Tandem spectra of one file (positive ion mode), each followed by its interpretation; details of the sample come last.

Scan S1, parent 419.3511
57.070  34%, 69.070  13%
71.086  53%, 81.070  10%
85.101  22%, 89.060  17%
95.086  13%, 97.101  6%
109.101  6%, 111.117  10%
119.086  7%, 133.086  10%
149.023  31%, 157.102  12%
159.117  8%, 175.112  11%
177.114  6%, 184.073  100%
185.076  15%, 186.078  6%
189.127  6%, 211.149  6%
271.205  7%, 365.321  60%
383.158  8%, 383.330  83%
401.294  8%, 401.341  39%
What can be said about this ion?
Neutral losses: H2O to 401.341, 2 H2O to 383.330, 3 H2O to 365.321. Fragments with one fitting formula: 85.101 C6H13+, 71.086 C5H11+, 57.070 C4H9+. Elutes at 838 s.

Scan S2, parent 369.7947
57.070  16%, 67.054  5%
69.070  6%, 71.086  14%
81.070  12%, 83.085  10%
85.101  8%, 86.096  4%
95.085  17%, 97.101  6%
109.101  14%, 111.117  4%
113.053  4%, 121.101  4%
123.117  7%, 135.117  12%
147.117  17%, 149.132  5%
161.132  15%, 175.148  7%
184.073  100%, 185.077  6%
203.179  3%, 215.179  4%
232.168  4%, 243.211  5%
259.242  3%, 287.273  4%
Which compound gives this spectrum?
Fragments with one fitting formula: 147.117 C11H15+, 95.085 C7H11+, 57.070 C4H9+. Elutes at 826 s.

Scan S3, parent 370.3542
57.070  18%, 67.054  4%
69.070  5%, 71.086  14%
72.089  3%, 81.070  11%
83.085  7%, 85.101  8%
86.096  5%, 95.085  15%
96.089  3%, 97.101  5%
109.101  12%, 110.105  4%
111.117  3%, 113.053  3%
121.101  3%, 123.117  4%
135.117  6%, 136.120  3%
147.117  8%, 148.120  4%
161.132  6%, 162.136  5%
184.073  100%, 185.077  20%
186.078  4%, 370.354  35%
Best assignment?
Fragments with one fitting formula: 95.085 C7H11+, 71.086 C5H11+, 57.070 C4H9+. Elutes at 831 s.

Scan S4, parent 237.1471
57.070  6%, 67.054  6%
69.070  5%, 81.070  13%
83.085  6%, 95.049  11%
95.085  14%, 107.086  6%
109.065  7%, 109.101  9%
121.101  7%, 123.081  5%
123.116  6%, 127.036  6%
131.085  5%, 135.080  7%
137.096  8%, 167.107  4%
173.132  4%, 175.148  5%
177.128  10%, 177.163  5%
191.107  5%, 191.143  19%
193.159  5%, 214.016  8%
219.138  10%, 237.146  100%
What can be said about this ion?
Neutral losses: H2O to 219.138, CH2O2 + H2O to 173.132. Fragments with one fitting formula: 95.085 C7H11+, 95.049 C6H7O+, 81.070 C6H9+. Elutes at 826 s.

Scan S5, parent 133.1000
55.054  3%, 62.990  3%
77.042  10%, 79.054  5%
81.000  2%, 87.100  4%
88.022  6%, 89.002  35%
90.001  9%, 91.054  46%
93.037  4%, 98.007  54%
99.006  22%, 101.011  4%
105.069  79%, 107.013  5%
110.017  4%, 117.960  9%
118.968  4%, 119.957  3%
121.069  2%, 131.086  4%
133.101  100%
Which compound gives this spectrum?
Neutral losses: C2H4 to 105.069, C3H6 to 91.054. Fragments with one fitting formula: 105.069 C8H9+, 91.054 C7H7+, 79.054 C6H7+. Often a marker: 91.054 (benzyl or tropylium); isomers are possible. Elutes at 836 s.

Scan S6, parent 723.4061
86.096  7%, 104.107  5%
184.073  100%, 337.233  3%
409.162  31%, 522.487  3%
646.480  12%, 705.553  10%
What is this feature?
Tentative formulas, best first: C37H59N2O12+, score 0.08. Fragments with one fitting formula: 86.096 C5H12N+. Elutes at 829 s.

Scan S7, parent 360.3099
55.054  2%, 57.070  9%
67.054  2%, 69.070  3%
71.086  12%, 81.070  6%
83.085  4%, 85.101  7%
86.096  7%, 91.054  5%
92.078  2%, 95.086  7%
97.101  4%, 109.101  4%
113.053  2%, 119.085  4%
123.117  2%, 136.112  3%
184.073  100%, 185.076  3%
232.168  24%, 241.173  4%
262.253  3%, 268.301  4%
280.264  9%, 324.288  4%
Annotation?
Fragments with one fitting formula: 85.101 C6H13+, 71.086 C5H11+, 57.070 C4H9+. Elutes at 829 s.

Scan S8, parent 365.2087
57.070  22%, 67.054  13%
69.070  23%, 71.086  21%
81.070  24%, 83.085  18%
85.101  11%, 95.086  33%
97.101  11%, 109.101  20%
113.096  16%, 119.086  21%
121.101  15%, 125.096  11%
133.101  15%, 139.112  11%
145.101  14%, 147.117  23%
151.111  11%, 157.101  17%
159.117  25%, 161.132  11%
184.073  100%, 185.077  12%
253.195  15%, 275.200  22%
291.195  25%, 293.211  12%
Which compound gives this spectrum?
Fragments with one fitting formula: 159.117 C12H15+, 95.086 C7H11+, 81.070 C6H9+. Elutes at 831 s.

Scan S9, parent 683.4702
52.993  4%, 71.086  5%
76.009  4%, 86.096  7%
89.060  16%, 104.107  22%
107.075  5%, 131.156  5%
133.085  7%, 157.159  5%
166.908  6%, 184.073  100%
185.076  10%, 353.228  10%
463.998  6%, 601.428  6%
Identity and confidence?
Fragments with one fitting formula: 104.107 C5H14NO+, 89.060 C4H9O2+, 86.096 C5H12N+. Often a marker: 104.107 (choline), 89.060 (polyethylene glycol unit); isomers are possible. Elutes at 833 s.

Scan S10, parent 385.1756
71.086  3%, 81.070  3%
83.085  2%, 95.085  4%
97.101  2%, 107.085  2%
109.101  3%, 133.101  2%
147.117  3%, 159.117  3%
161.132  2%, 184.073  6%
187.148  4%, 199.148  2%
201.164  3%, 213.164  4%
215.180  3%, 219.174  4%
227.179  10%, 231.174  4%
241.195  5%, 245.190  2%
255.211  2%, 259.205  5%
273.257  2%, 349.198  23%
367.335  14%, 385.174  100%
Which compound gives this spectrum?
Fragments with one fitting formula: 159.117 C12H15+, 95.085 C7H11+, 71.086 C5H11+. Elutes at 826 s.

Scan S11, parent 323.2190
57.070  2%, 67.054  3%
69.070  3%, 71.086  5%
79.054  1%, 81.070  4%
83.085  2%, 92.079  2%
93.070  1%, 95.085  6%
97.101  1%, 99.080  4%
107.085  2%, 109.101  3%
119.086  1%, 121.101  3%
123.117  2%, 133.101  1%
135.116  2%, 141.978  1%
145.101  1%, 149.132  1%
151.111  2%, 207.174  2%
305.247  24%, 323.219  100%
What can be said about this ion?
Fragments with one fitting formula: 95.085 C7H11+, 81.070 C6H9+, 71.086 C5H11+. Elutes at 835 s.

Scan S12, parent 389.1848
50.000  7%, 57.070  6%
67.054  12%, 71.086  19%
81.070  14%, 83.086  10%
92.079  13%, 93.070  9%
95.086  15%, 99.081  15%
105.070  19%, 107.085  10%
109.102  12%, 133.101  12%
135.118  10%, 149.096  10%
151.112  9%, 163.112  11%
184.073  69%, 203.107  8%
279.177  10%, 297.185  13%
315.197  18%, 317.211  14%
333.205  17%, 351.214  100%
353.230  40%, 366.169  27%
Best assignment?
Fragments with one fitting formula: 105.070 C8H9+, 95.086 C7H11+, 71.086 C5H11+. Elutes at 837 s.

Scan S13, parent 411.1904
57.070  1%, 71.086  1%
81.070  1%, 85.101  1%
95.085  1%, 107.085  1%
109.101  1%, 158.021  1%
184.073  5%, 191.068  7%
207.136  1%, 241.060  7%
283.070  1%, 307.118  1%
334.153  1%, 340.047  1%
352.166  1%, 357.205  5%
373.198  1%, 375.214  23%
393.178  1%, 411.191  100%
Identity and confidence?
Best ion formula, uncertain: C21H33KNaO4+. This ion alone may not settle the call. Elutes at 827 s.

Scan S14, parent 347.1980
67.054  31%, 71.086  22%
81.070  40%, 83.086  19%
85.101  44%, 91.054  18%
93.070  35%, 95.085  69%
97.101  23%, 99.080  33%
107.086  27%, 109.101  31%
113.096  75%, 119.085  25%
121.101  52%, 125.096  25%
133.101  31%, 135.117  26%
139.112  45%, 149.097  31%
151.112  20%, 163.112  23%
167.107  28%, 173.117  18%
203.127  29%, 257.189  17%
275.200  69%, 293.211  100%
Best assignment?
Best ion formula, uncertain: C22H28NaO2+. This ion alone may not settle the call. Estimated probability 0.82. Elutes at 830 s.

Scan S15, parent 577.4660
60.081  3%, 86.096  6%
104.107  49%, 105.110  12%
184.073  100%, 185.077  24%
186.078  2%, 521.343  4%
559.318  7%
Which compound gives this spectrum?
Fragments with one fitting formula: 104.107 C5H14NO+, 86.096 C5H12N+. Often a marker: 104.107 (choline); isomers are possible. Elutes at 835 s.

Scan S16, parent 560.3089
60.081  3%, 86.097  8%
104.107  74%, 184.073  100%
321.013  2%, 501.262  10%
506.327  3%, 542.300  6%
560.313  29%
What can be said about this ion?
Tentative formulas, best first: C31H43N3NaO5+, score 0.20. Fragments with one fitting formula: 104.107 C5H14NO+, 86.097 C5H12N+. Often a marker: 104.107 (choline); isomers are possible. Elutes at 829 s.

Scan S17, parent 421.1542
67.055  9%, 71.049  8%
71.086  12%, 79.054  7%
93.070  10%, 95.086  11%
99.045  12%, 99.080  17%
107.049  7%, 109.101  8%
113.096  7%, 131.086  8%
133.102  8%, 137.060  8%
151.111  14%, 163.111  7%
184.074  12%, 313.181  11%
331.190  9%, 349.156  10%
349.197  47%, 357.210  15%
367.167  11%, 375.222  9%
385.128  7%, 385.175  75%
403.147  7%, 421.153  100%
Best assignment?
Fragments with one fitting formula: 151.111 C10H15O+, 99.080 C6H11O+, 71.086 C5H11+. Elutes at 827 s.

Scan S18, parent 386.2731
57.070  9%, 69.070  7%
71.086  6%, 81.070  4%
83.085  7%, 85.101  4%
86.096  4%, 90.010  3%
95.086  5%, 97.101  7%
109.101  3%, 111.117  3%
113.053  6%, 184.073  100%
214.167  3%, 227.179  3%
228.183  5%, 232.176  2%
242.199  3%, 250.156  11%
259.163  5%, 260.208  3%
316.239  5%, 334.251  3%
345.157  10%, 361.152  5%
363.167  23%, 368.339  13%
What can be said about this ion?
Fragments with one fitting formula: 97.101 C7H13+, 83.085 C6H11+, 57.070 C4H9+. Elutes at 834 s.

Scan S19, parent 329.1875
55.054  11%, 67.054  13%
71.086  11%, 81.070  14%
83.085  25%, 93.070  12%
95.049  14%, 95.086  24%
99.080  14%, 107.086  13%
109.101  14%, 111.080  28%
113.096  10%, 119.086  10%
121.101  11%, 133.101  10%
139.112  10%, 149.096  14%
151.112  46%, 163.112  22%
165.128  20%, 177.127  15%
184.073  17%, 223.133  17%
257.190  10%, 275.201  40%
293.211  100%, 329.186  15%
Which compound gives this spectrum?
Neutral losses: HCl to 293.211. Fragments with one fitting formula: 151.112 C10H15O+, 111.080 C7H11O+, 83.085 C6H11+. Elutes at 831 s.

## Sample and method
Sample origin: Homo sapiens
Sample metadata: method: LC-MS/MS positive, data-dependent MS2 setting IE1; material: serum (reference material SRM 909c)
Dataset: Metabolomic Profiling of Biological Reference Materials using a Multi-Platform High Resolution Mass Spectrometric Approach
Keywords: Metabolomics, Biofluid
